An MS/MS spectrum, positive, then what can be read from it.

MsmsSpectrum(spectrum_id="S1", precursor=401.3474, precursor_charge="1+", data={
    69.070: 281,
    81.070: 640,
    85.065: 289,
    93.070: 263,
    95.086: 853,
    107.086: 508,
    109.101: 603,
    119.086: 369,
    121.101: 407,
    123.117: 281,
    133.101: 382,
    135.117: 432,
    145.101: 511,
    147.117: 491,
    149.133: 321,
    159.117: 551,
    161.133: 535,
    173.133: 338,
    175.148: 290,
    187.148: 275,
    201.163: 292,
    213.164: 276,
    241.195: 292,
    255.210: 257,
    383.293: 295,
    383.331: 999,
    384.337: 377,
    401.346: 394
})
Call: Fragments with one fitting formula: 161.133 C12H17+, 159.117 C12H15+, 147.117 C11H15+, 145.101 C11H13+, 109.101 C8H13+, 107.086 C8H11+, 95.086 C7H11+, 81.070 C6H9+. RT 292 s.

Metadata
Species: Rattus norvegicus
Instrument: Q Exactive
Preparation in this study: Fecal pellets (50 mg) extracted with 50% MeOH, bead homogenized, lyophilized, resuspended in 50% MeOH; Vanquish UHPLC Kinetex C18, Q Exactive, positive mode, MS/MS.
Material: feces
Dataset: ONR RatStudy
Keywords: Sleep Deprivation
MassIVE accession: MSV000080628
